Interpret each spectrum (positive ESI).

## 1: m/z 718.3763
70.0651 (100, C4H8N+), 72.0807 (46, C4H10N+), 436.2180 (45), 87.0552 (37, C3H7N2O+), 181.0969 (25, C9H13N2O2+), 535.2867 (23, C25H39N6O7+), 114.0911 (20, C6H12NO+), 142.0862 (17, C7H12NO2+), 171.1125 (14, C8H15N2O2+), 463.2552 (13)
What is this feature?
C34H52N7O10+; most likely C34H51N7O10 as [M+H]+. No structure assigned. Retention time: 4.8 min.
Possible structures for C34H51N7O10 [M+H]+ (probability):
- CC(=O)NC(C(=O)NC(CC(N)=O)C(=O)N1CCCC1C(=O)NC(C(=O)NC(C(=O)NC(Cc1ccccc1)C(=O)O)C(C)C)C(C)O)C(C)C (in silico), p=18%
- other, p=82%

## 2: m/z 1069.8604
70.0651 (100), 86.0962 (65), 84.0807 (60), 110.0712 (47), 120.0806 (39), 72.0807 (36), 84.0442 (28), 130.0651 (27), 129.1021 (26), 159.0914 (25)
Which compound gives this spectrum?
Fragments with one fitting formula: 159.0914 C10H11N2+, 130.0651 C9H8N+, 129.1021 C6H13N2O+, 120.0806 C8H10N+, 110.0712 C5H8N3+, 86.0962 C5H12N+, 84.0807 C5H10N+, 84.0442 C4H6NO+, 72.0807 C4H10N+, 70.0651 C4H8N+. Possible markers: 159.0914 (tryptophan immonium), 130.0651 (indole methylene), 120.0806 (phenylalanine immonium). Formula: undetermined. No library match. Retention time: 4.8 min.

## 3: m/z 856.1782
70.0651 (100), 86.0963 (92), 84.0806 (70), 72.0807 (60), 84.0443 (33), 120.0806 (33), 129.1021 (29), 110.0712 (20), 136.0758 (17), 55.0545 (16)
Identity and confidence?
Fragments with one fitting formula: 136.0758 C8H10NO+, 129.1021 C6H13N2O+, 120.0806 C8H10N+, 110.0712 C5H8N3+, 86.0963 C5H12N+, 84.0806 C5H10N+, 84.0443 C4H6NO+, 72.0807 C4H10N+, 70.0651 C4H8N+, 55.0545 C4H7+. Possible markers: 136.0758 (tyrosine immonium), 120.0806 (phenylalanine immonium), 110.0712 (histidine immonium). Formula: undetermined. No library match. Retention time: 5.0 min.

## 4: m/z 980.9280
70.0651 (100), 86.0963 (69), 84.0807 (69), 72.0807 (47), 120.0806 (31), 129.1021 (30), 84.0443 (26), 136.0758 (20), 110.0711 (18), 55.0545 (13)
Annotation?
Fragments with one fitting formula: 136.0758 C8H10NO+, 129.1021 C6H13N2O+, 120.0806 C8H10N+, 110.0711 C5H8N3+, 86.0963 C5H12N+, 84.0807 C5H10N+, 84.0443 C4H6NO+, 72.0807 C4H10N+, 70.0651 C4H8N+, 55.0545 C4H7+. Possible markers: 136.0758 (tyrosine immonium), 120.0806 (phenylalanine immonium), 110.0711 (histidine immonium). Formula: undetermined. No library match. Retention time: 4.9 min.

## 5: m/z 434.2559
434.2560 (100, precursor), 416.2456 (64, C21H38NO5S+ loss of H2O), 398.2352 (23, C21H36NO4S+ loss of 2 H2O), 81.0697 (23, C6H9+), 67.0542 (22, C5H7+), 352.2292 (22, C20H34NO2S+ loss of CH6O4), 93.0697 (20, C7H9+), 95.0853 (19, C7H11+), 370.2401 (17, C20H36NO3S+ loss of CH2O2 + H2O), 79.0541 (15, C6H7+)
Best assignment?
Tentative composition C21H40NO6S+. Retention time: 4.9 min.

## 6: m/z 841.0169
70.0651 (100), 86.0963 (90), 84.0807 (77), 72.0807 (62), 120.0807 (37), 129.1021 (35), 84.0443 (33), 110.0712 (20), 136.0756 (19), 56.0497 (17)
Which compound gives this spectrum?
Fragments with one fitting formula: 136.0756 C8H10NO+, 129.1021 C6H13N2O+, 120.0807 C8H10N+, 110.0712 C5H8N3+, 86.0963 C5H12N+, 84.0807 C5H10N+, 84.0443 C4H6NO+, 72.0807 C4H10N+, 70.0651 C4H8N+, 56.0497 C3H6N+. Possible markers: 136.0756 (tyrosine immonium), 120.0807 (phenylalanine immonium), 110.0712 (histidine immonium). Formula: undetermined. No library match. Retention time: 4.9 min.

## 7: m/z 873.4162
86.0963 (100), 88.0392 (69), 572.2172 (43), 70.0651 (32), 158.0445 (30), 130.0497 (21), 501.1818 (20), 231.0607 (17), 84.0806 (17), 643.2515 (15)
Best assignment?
Fragments with one fitting formula: 130.0497 C5H8NO3+, 88.0392 C3H6NO2+, 86.0963 C5H12N+, 84.0806 C5H10N+, 70.0651 C4H8N+. Possible markers: 86.0963 (leucine or isoleucine immonium), 84.0806 (lysine or pipecolate immonium), 70.0651 (proline immonium). Formula: undetermined. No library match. Retention time: 4.9 min.

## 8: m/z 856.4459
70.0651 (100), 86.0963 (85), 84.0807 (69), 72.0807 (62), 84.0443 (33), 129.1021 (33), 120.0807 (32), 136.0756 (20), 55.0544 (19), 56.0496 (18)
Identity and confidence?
Fragments with one fitting formula: 136.0756 C8H10NO+, 129.1021 C6H13N2O+, 120.0807 C8H10N+, 86.0963 C5H12N+, 84.0807 C5H10N+, 84.0443 C4H6NO+, 72.0807 C4H10N+, 70.0651 C4H8N+, 56.0496 C3H6N+, 55.0544 C4H7+. Possible markers: 136.0756 (tyrosine immonium), 120.0807 (phenylalanine immonium), 86.0963 (leucine or isoleucine immonium). Formula: undetermined. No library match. Retention time: 4.9 min.

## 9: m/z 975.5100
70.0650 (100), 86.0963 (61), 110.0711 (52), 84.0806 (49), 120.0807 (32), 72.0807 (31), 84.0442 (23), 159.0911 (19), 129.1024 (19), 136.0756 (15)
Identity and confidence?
Fragments with one fitting formula: 159.0911 C10H11N2+, 136.0756 C8H10NO+, 129.1024 C6H13N2O+, 120.0807 C8H10N+, 110.0711 C5H8N3+, 86.0963 C5H12N+, 84.0806 C5H10N+, 84.0442 C4H6NO+, 72.0807 C4H10N+, 70.0650 C4H8N+. Possible markers: 159.0911 (tryptophan immonium), 136.0756 (tyrosine immonium), 120.0807 (phenylalanine immonium). Formula: undetermined. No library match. Retention time: 4.8 min.

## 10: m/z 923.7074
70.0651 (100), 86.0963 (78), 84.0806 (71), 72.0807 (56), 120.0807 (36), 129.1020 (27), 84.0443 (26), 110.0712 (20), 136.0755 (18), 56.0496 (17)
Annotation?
Fragments with one fitting formula: 136.0755 C8H10NO+, 129.1020 C6H13N2O+, 120.0807 C8H10N+, 110.0712 C5H8N3+, 86.0963 C5H12N+, 84.0806 C5H10N+, 84.0443 C4H6NO+, 72.0807 C4H10N+, 70.0651 C4H8N+, 56.0496 C3H6N+. Possible markers: 136.0755 (tyrosine immonium), 120.0807 (phenylalanine immonium), 110.0712 (histidine immonium). Formula: undetermined. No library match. Retention time: 4.9 min.

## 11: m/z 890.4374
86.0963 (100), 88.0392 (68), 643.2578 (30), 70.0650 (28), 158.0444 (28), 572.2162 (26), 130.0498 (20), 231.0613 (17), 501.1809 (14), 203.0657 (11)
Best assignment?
Fragments with one fitting formula: 130.0498 C5H8NO3+, 88.0392 C3H6NO2+, 86.0963 C5H12N+, 70.0650 C4H8N+. Possible markers: 86.0963 (leucine or isoleucine immonium), 70.0650 (proline immonium). Formula: undetermined. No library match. Retention time: 4.9 min.

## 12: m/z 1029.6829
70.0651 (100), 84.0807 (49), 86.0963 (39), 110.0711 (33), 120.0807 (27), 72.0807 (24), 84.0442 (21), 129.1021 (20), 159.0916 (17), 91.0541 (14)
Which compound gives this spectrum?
Fragments with one fitting formula: 159.0916 C10H11N2+, 129.1021 C6H13N2O+, 120.0807 C8H10N+, 110.0711 C5H8N3+, 91.0541 C7H7+, 86.0963 C5H12N+, 84.0807 C5H10N+, 84.0442 C4H6NO+, 72.0807 C4H10N+, 70.0651 C4H8N+. Possible markers: 159.0916 (tryptophan immonium), 120.0807 (phenylalanine immonium), 110.0711 (histidine immonium). Formula: undetermined. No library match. Retention time: 4.9 min.

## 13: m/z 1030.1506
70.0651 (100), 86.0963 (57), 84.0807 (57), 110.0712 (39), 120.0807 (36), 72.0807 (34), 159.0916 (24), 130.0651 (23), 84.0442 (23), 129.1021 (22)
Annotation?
Fragments with one fitting formula: 159.0916 C10H11N2+, 130.0651 C9H8N+, 129.1021 C6H13N2O+, 120.0807 C8H10N+, 110.0712 C5H8N3+, 86.0963 C5H12N+, 84.0807 C5H10N+, 84.0442 C4H6NO+, 72.0807 C4H10N+, 70.0651 C4H8N+. Possible markers: 159.0916 (tryptophan immonium), 130.0651 (indole methylene), 120.0807 (phenylalanine immonium). Formula: undetermined. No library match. Retention time: 4.8 min.

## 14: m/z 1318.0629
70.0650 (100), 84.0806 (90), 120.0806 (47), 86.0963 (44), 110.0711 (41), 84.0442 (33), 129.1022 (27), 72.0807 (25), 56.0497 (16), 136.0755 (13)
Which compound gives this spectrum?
Fragments with one fitting formula: 136.0755 C8H10NO+, 129.1022 C6H13N2O+, 120.0806 C8H10N+, 110.0711 C5H8N3+, 86.0963 C5H12N+, 84.0806 C5H10N+, 84.0442 C4H6NO+, 72.0807 C4H10N+, 70.0650 C4H8N+, 56.0497 C3H6N+. Possible markers: 120.0806 (phenylalanine immonium), 110.0711 (histidine immonium), 86.0963 (leucine or isoleucine immonium). Formula: undetermined. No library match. Retention time: 4.9 min.

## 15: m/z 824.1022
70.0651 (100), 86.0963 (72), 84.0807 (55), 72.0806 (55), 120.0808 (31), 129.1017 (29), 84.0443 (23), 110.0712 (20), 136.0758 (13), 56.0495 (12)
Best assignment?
Fragments with one fitting formula: 136.0758 C8H10NO+, 120.0808 C8H10N+, 110.0712 C5H8N3+, 86.0963 C5H12N+, 84.0807 C5H10N+, 84.0443 C4H6NO+, 72.0806 C4H10N+, 70.0651 C4H8N+, 56.0495 C3H6N+. Possible markers: 120.0808 (phenylalanine immonium), 110.0712 (histidine immonium), 86.0963 (leucine or isoleucine immonium). Formula: undetermined. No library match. Retention time: 4.9 min.

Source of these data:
Species: Mus musculus
MS platform: Q Exactive
Preparation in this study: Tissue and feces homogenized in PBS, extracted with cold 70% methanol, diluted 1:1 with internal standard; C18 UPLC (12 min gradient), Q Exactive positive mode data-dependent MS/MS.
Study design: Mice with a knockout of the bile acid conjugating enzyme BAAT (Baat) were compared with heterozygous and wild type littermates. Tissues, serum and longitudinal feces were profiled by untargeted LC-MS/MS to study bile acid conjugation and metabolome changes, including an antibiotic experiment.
Extract: 70% methanol
Genotype: Baat knockout
Material: jejunum
Dataset: BAAT knockout mouse metabolome
Keywords: Mouse, bile acid, BAAT
